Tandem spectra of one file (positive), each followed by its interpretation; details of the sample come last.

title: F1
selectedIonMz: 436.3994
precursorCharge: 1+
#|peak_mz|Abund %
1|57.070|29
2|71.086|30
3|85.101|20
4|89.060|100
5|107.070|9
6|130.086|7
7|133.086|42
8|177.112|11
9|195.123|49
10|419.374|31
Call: [M+NH4]+ of C24H50O5; probably 2-[2-[2-(2-hexadecoxyethoxy)ethoxy]ethoxy]ethanol, CCCCCCCCCCCCCCCCOCCOCCOCCOCCO or a near isomer. Class: Organooxygen compounds. RT = 528 s.
Ranked candidates for C24H50O5 [M+NH4]+: 2-[2-[2-(2-hexadecoxyethoxy)ethoxy]ethoxy]ethanol, CCCCCCCCCCCCCCCCOCCOCCOCCOCCO 70%; something else 30%
Peaks: 57.070 = C4H9+; 71.086 = C5H11+; 85.101 = C6H13+; 107.070 = C4H11O3+; 195.123 = C8H19O5+; 419.374 = C24H51O5+ loss of NH3

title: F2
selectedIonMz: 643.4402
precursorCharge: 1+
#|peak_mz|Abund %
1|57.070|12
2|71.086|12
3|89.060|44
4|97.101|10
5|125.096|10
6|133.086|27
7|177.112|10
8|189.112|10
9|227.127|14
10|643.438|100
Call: Tentative composition C35H63O10+. RT = 515 s.
Peaks: 57.070 = C4H9+; 71.086 = C5H11+; 97.101 = C7H13+; 125.096 = C8H13O+; 189.112 = C9H17O4+; 227.127 = C12H19O4+; 643.438 = C35H63O10+ precursor

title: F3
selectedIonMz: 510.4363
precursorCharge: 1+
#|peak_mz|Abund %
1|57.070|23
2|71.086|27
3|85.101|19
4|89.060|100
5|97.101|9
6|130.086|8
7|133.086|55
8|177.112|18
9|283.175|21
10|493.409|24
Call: Tentatively CCCCCCCCCCCCCCCOCCOCCOCCOCCOCCOCCO or a related isomer (C27H56O7, [M+NH4]+). Class: Organooxygen compounds. RT = 516 s.
Ranked candidates for C27H56O7 [M+NH4]+: CCCCCCCCCCCCCCCOCCOCCOCCOCCOCCOCCO 55%; something else 45%
Peaks: 57.070 = C4H9+; 71.086 = C5H11+; 85.101 = C6H13+; 97.101 = C7H13+; 283.175 = C12H27O7+; 493.409 = C27H57O7+ loss of NH3

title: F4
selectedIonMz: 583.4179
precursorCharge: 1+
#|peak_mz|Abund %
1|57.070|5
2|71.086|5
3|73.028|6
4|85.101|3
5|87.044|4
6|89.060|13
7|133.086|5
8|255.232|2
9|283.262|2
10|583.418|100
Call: Low-mass fragments fit 133.086 C6H13O3+, 89.060 C4H9O2+, 87.044 C4H7O2+, 85.101 C6H13+, 73.028 C3H5O2+, 71.086 C5H11+, 57.070 C4H9+. Possible markers: 133.086 (polyethylene glycol unit), 89.060 (polyethylene glycol unit). RT = 527 s

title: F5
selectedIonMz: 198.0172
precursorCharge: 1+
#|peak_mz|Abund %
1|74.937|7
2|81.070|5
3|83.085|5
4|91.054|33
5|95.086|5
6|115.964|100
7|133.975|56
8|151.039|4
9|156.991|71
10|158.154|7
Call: Unassigned. RT = 523 s

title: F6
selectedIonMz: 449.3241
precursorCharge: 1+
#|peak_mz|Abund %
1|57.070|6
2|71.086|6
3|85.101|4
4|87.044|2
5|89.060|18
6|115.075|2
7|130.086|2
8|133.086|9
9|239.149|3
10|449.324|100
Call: Ion C25H46NaO5+, likely [M+Na]+ of C25H46O5; structure open. RT = 520 s.
Peaks: 57.070 = C4H9+; 71.086 = C5H11+; 85.101 = C6H13+; 87.044 = C4H7O2+; 115.075 = C6H11O2+; 449.324 = C25H46NaO5+ precursor

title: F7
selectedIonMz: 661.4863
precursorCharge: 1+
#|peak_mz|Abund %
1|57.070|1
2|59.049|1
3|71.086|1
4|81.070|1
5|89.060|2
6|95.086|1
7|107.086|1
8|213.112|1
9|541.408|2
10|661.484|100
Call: Tentative composition C34H70NaO10+. RT = 522 s.
Peaks: 57.070 = C4H9+; 59.049 = C3H7O+; 71.086 = C5H11+; 81.070 = C6H9+; 95.086 = C7H11+; 107.086 = C8H11+; 213.112 = C11H17O4+; 661.484 = C34H70NaO10+ precursor

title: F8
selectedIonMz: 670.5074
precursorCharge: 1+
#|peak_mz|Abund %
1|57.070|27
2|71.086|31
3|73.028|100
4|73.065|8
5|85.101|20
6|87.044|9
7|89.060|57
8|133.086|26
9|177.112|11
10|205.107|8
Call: Ion C34H72NO11+, likely [M+NH4]+ of C34H68O11; structure open. RT = 525 s.
Peaks: 57.070 = C4H9+; 71.086 = C5H11+; 73.028 = C3H5O2+; 73.065 = C4H9O+; 85.101 = C6H13+; 87.044 = C4H7O2+; 89.060 = C4H9O2+; 133.086 = C6H13O3+; 177.112 = C8H17O4+; 205.107 = C9H17O5+

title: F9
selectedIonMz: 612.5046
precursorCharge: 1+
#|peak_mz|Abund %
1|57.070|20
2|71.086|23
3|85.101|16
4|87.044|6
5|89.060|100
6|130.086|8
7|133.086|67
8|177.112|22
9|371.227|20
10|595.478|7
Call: Tentatively CCCCCCCCCCCCCCCCOCCOCCOCCOCCOCCOCCOCCOCCO or a related isomer (C32H66O9, [M+NH4]+). Class: Organooxygen compounds. RT = 521 s.
Ranked candidates for C32H66O9 [M+NH4]+: CCCCCCCCCCCCCCCCOCCOCCOCCOCCOCCOCCOCCOCCO 52%; something else 48%
Peaks: 57.070 = C4H9+; 71.086 = C5H11+; 85.101 = C6H13+; 87.044 = C4H7O2+; 371.227 = C16H35O9+; 595.478 = C32H67O9+ loss of NH3

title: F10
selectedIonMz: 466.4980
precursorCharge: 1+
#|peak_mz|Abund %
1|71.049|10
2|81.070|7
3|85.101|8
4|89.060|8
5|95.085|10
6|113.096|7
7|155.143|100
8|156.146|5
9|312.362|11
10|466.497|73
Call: Tentative composition C31H64NO+. RT = 527 s.
Peaks: 71.049 = C4H7O+; 81.070 = C6H9+; 85.101 = C6H13+; 95.085 = C7H11+; 113.096 = C7H13O+; 155.143 = C10H19O+; 312.362 = C21H46N+; 466.497 = C31H64NO+ precursor

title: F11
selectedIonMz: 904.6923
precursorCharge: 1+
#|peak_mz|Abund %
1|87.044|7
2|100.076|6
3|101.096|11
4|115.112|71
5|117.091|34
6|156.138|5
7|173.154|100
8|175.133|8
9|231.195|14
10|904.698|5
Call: Tentative composition C46H98NO15+. Class: Organooxygen compounds. RT = 517 s.
Ranked candidates for C46H94O15 [M+NH4]+: CCCCOCC(C)OCC(C)OCC(C)OCC(C)OCC(C)OCC(C)OCC(C)OCC(C)OCC(C)OCC(C)OCC(C)OCC(C)OCC(C)OCC(C)O 43%; CCCCOC(C)COC(C)COC(C)COC(C)COC(C)COC(C)COC(C)COC(C)COC(C)COC(C)COC(C)COC(C)COC(C)COC(C)CO 9%; something else 48%
Peaks: 87.044 = C4H7O2+; 101.096 = C6H13O+; 115.112 = C7H15O+; 117.091 = C6H13O2+; 156.138 = C9H18NO+; 173.154 = C10H21O2+; 175.133 = C9H19O3+; 231.195 = C13H27O3+; 904.698 = C46H98NO15+ precursor

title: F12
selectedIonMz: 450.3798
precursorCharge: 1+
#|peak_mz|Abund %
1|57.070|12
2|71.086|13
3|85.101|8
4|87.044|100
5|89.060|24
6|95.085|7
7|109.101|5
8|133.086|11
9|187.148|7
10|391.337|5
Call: Candidate ion formulas, none certain: C24H52NO6+ 0.54. Top candidate: [M+NH4]+ of C24H48O6. Assuming C24H52NO6+: fragments: 187.148 C14H19+, 109.101 C8H13+, 95.085 C7H11+, 87.044 C4H7O2+, 85.101 C6H13+, 71.086 C5H11+, 57.070 C4H9+. RT = 527 s

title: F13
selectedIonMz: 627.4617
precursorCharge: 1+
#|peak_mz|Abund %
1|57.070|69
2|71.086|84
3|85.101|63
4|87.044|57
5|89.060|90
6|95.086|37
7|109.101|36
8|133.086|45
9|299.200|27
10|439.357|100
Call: Ion C39H63O6+, likely [M+H]+ of C39H62O6; structure open. Class: Prenol lipids. RT = 522 s.
Ranked candidates for C39H62O6 [M+H]+: C=C(C)C1CCC2(C(=O)OCC)CCC3(C)C(CCC4C5(C)CCC(OC(=O)CC(C)(C)CC(=O)O)C(C)(C)C5CCC43C)C12 8%; C=C(C)C1CCC2(C(=O)OCCC)CCC3(C)C(CCC4C5(C)CCC(OC(=O)CC(C)(C)C(=O)O)C(C)(C)C5CCC43C)C12 6%; CC1(C)CCC2(C(=O)O)CCC3(C)C(=CCC4C5(C)CCC(OC(=O)CCCCCCCC(=O)O)C(C)(C)C5CCC43C)C2C1 (in silico) 4%; something else 82%
Peaks: 57.070 = C4H9+; 71.086 = C5H11+; 85.101 = C6H13+; 87.044 = C4H7O2+; 95.086 = C7H11+; 109.101 = C8H13+; 299.200 = C20H27O2+; 439.357 = C30H47O2+

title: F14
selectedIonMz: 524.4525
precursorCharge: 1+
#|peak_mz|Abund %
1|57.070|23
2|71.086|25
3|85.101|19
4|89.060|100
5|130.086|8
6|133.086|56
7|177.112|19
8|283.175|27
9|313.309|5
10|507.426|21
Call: Tentatively CCCCCCCCCCCCCCCCOCCOCCOCCOCCOCCOCCO or a related isomer (C28H58O7, [M+NH4]+). Class: Organooxygen compounds. RT = 525 s.
Ranked candidates for C28H58O7 [M+NH4]+: CCCCCCCCCCCCCCCCOCCOCCOCCOCCOCCOCCO 56%; something else 44%
Peaks: 57.070 = C4H9+; 71.086 = C5H11+; 85.101 = C6H13+; 283.175 = C12H27O7+; 507.426 = C28H59O7+ loss of NH3

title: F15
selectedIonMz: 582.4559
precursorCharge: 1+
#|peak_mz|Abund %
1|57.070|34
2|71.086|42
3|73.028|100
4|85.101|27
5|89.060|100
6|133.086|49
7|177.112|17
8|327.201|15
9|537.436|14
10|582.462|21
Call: Ion C30H64NO9+, likely [M+NH4]+ of C30H60O9; structure open. RT = 530 s.
Peaks: 57.070 = C4H9+; 71.086 = C5H11+; 73.028 = C3H5O2+; 85.101 = C6H13+; 89.060 = C4H9O2+; 133.086 = C6H13O3+; 177.112 = C8H17O4+; 327.201 = C14H31O8+; 537.436 = C29H61O8+ loss of CH3NO; 582.462 = C30H64NO9+ precursor

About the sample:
Source given for the study: built environment
MS platform: Q Exactive
Run details: setting: teaching building; material: metal surface swab; surface location: water_fountain; extract: 50% ethanol; method: C18 positive ESI Q Exactive Plus
Study: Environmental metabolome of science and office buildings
